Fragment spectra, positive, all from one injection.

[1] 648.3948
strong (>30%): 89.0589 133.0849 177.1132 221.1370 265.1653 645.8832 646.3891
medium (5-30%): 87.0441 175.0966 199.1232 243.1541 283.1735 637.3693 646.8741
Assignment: Tentative composition C32H58NO12+. This scan alone may not settle the call. Estimated probability 0.80. It comes off at 3.7 min.
Peak assignments: m/z 87.0441 C4H7O2+; m/z 89.0589 C4H9O2+; m/z 133.0849 C6H13O3+; m/z 175.0966 C8H15O4+; m/z 221.1370 C10H21O5+; m/z 265.1653 C12H25O6+; m/z 283.1735 C12H27O7+

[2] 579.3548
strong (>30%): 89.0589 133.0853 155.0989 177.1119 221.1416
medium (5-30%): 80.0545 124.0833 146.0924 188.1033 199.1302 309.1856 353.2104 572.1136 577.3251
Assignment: Tentative composition C32H51O9+. This scan alone may not settle the call. Estimated probability 0.84. It comes off at 4.0 min.
Peak assignments: m/z 309.1856 C21H25O2+

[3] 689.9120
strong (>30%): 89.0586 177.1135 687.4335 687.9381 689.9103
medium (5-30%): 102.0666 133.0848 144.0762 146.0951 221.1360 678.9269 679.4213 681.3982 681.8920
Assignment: Low-mass fragments fit 144.0762 C5H10N3O2+, 89.0586 C4H9O2+. It comes off at 3.8 min.

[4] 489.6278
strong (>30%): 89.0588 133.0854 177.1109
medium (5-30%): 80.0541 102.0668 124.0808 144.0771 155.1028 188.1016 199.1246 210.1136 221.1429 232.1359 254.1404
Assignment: Low-mass fragments fit 89.0588 C4H9O2+. It comes off at 3.8 min.

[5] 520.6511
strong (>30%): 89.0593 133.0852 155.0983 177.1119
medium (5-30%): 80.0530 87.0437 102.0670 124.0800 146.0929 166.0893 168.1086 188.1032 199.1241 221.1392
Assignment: Low-mass fragments fit 89.0593 C4H9O2+, 87.0437 C4H7O2+. It comes off at 3.9 min.

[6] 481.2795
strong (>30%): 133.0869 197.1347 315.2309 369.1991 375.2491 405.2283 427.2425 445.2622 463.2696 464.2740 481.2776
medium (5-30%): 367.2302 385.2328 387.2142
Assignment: Tentative composition C26H41O8+. This scan alone may not settle the call. It comes off at 3.7 min.

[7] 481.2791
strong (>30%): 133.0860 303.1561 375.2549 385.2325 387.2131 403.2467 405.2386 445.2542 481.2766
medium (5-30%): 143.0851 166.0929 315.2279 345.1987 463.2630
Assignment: Tentative composition C26H41O8+. This scan alone may not settle the call. It comes off at 3.7 min.

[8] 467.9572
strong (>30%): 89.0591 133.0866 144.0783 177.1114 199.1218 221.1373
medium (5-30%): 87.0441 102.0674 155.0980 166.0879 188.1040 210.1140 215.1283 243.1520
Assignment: Low-mass fragments fit 133.0866 C6H13O3+, 89.0591 C4H9O2+, 87.0441 C4H7O2+. It comes off at 3.8 min.

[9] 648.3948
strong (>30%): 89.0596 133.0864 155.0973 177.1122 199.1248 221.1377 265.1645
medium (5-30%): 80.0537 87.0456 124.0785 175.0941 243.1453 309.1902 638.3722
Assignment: Tentative composition C32H58NO12+. Estimated probability 0.82. It comes off at 3.8 min.
Peak assignments: m/z 89.0596 C4H9O2+; m/z 133.0864 C6H13O3+; m/z 177.1122 C8H17O4+; m/z 221.1377 C10H21O5+; m/z 265.1645 C12H25O6+; m/z 309.1902 C14H29O7+

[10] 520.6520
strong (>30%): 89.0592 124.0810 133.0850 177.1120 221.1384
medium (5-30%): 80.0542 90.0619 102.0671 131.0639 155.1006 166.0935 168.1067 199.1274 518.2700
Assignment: Low-mass fragments fit 89.0592 C4H9O2+. It comes off at 3.9 min.

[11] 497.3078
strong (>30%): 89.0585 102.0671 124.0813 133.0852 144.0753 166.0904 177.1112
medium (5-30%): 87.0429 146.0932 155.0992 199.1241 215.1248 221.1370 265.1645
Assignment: Tentative composition C27H45O8+. This scan alone may not settle the call. Estimated probability 0.64. It comes off at 3.8 min.
Peak assignments: m/z 87.0429 C4H7O2+; m/z 265.1645 C12H25O6+

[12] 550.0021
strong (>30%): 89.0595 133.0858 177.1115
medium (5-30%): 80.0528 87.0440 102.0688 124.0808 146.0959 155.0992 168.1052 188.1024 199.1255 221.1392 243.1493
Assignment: Low-mass fragments fit 146.0959 C10H12N+, 89.0595 C4H9O2+, 87.0440 C4H7O2+. It comes off at 3.9 min.

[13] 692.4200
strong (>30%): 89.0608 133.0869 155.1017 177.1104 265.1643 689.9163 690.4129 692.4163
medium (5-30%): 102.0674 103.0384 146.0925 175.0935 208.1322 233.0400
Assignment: Tentative composition C34H62NO13+. It comes off at 3.8 min.

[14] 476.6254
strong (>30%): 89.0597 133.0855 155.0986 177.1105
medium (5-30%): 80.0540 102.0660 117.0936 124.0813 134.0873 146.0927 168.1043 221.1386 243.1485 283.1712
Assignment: Low-mass fragments fit 89.0597 C4H9O2+. It comes off at 3.8 min.

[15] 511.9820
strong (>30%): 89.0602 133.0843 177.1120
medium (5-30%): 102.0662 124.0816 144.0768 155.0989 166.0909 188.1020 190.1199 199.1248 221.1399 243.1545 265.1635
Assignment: Low-mass fragments fit 89.0602 C4H9O2+. It comes off at 3.9 min.

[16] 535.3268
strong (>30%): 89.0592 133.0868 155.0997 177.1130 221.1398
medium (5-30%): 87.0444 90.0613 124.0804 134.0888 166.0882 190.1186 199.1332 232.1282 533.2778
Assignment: Tentative composition C30H47O8+. This scan alone may not settle the call. It comes off at 3.9 min.

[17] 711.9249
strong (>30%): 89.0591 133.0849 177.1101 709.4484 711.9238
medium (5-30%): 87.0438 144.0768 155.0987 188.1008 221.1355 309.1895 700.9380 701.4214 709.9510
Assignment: Low-mass fragments fit 89.0591 C4H9O2+, 87.0438 C4H7O2+. It comes off at 3.8 min.

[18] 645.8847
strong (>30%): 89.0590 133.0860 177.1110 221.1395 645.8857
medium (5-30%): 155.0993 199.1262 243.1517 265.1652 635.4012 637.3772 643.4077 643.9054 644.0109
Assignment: Low-mass fragments fit 133.0860 C6H13O3+, 89.0590 C4H9O2+. It comes off at 3.7 min.

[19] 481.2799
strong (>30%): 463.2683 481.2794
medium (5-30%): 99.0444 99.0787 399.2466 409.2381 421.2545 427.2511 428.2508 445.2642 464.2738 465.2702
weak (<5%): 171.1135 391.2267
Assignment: Tentative composition C26H41O8+. This ion alone may not settle the call. Estimated probability 0.67. It comes off at 3.9 min.
Peak assignments: m/z 99.0444 C5H7O2+; m/z 391.2267 C26H31O3+ (loss of H10O5); m/z 409.2381 C26H33O4+ (loss of H8O4); m/z 463.2683 C26H39O7+ (loss of H2O); m/z 481.2794 C26H41O8+ precursor

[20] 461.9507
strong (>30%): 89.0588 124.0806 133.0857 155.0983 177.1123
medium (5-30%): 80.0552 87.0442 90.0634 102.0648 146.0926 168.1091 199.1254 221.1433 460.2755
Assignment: Low-mass fragments fit 89.0588 C4H9O2+, 87.0442 C4H7O2+. It comes off at 3.8 min.

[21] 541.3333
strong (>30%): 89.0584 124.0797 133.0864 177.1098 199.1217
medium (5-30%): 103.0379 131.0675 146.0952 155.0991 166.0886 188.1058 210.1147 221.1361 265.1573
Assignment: Tentative composition C27H50NaO9+. The call may need more than this one scan. Much of the strong signal is not assigned to this ion. It comes off at 3.9 min.

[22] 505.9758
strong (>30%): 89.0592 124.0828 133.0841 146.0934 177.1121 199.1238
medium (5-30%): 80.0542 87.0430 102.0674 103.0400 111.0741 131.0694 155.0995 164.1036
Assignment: Low-mass fragments fit 89.0592 C4H9O2+, 87.0430 C4H7O2+. It comes off at 3.9 min.

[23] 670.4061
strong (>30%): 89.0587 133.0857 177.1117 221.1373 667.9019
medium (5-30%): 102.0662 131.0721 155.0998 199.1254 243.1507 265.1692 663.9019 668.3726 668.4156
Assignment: Low-mass fragments fit 89.0587 C4H9O2+. It comes off at 3.8 min.

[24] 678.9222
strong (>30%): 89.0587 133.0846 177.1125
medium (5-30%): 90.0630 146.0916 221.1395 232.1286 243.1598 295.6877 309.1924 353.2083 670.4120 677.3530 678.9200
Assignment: Low-mass fragments fit 146.0916 C5H12N3O2+, 89.0587 C4H9O2+. It comes off at 3.8 min.

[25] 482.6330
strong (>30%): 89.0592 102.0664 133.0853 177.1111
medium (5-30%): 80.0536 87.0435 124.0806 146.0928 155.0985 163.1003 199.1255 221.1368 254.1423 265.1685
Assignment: Low-mass fragments fit 89.0592 C4H9O2+, 87.0435 C4H7O2+. It comes off at 3.8 min.

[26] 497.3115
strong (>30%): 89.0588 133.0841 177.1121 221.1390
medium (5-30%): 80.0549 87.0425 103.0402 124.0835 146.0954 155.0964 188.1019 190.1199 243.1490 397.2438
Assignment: Tentative composition C27H45O8+. This scan alone may not settle the call. Much of the strong signal is not assigned to this ion. It comes off at 3.9 min.

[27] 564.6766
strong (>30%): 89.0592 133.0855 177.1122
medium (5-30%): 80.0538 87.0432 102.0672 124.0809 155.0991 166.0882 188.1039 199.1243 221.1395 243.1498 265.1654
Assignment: Low-mass fragments fit 89.0592 C4H9O2+, 87.0432 C4H7O2+. It comes off at 3.9 min.

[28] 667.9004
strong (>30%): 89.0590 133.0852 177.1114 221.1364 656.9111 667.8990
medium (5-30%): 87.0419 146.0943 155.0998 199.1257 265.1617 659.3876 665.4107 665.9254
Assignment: Low-mass fragments fit 89.0590 C4H9O2+. It comes off at 3.8 min.

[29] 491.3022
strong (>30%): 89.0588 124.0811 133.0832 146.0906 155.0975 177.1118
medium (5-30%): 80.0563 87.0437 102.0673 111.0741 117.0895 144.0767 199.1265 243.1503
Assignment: Low-mass fragments fit 89.0588 C4H9O2+, 87.0437 C4H7O2+. It comes off at 3.9 min.

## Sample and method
Sample origin: Homo sapiens
Mass spectrometer: maXis impact HD
Preparation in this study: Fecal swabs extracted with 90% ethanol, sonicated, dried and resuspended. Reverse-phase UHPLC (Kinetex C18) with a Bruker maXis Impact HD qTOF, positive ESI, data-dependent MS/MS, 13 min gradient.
Material: stool (fecal swab)
Method: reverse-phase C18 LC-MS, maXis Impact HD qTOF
Extract: 90% ethanol-water
Project: American Gut Phase 1 - Metabolomics
